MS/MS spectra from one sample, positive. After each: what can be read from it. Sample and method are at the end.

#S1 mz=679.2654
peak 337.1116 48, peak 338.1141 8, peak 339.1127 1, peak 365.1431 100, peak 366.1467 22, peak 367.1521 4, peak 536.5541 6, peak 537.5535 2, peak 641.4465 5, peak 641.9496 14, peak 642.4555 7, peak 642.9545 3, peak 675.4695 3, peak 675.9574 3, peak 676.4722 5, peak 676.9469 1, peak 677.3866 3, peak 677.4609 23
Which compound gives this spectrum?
Ranked ion formulas (unconfirmed): C33H43O15+ 0.10. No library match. Retention time: 8.6 min.

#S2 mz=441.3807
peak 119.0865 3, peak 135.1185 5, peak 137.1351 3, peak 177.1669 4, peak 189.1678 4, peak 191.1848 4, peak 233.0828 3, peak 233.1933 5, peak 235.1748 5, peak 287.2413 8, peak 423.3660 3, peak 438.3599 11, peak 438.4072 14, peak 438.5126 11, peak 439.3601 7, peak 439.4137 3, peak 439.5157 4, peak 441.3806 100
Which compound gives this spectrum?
Neutral losses: H2O to 423.3660. By mass alone: 135.1185 C10H15+. No confident formula. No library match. Retention time: 8.9 min.

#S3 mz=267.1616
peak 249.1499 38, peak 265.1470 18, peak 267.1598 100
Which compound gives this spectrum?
Ion C15H23O4+, likely [M+H]+ of C15H22O4; structure open. A better scan would help confirm this. Confidence 0.81. Retention time: 9.0 min.
Assigned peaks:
  267.1598 precursor
  249.1499 C15H21O3+ loss of H2O

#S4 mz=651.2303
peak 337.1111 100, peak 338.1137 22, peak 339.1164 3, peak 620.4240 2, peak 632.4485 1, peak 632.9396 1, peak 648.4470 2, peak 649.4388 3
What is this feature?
Ranked ion formulas (unconfirmed): C31H39O15+ 0.26. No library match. Retention time: 9.0 min.

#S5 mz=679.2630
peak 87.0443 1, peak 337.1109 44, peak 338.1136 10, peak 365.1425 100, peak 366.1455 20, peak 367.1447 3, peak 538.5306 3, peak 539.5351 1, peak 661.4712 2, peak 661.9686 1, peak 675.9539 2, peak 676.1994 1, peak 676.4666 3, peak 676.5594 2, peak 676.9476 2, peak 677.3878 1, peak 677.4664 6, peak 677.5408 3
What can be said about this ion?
Ranked ion formulas (unconfirmed): C33H43O15+ 0.28. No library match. Retention time: 9.2 min.

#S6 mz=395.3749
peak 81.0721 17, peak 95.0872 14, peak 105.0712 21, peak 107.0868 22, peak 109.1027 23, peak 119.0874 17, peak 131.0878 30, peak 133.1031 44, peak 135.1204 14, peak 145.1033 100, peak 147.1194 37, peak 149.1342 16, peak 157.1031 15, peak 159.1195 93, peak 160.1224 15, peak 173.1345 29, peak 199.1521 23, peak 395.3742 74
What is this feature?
By mass alone: 149.1342 C11H17+, 109.1027 C8H13+, 107.0868 C8H11+, 95.0872 C7H11+. No confident formula. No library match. Retention time: 9.2 min.

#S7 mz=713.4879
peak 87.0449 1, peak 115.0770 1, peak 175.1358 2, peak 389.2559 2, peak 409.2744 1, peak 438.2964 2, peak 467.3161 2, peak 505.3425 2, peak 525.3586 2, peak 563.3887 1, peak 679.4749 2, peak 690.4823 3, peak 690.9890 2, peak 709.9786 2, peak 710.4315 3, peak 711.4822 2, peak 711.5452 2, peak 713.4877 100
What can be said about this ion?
By mass alone: 115.0770 C6H11O2+, 87.0449 C4H7O2+. No confident formula. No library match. Retention time: 9.3 min.

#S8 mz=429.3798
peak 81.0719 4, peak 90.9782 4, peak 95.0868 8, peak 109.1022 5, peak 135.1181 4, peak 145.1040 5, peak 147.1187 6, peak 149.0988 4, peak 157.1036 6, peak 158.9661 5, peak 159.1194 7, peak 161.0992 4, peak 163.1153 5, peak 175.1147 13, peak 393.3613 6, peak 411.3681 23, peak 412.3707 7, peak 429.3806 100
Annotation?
Neutral losses: H2O to 411.3681. By mass alone: 135.1181 C10H15+, 109.1022 C8H13+, 95.0868 C7H11+. No confident formula. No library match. Retention time: 9.4 min.

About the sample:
Organism: Homo sapiens
Mass spectrometer: impact
Run details: material: Stool; method: C18 RP-UHPLC, positive mode, Bruker Maxis Impact
Project: SEED - Disease-associated microbial species, for disease diagnosis and preventionof Type I diabetes
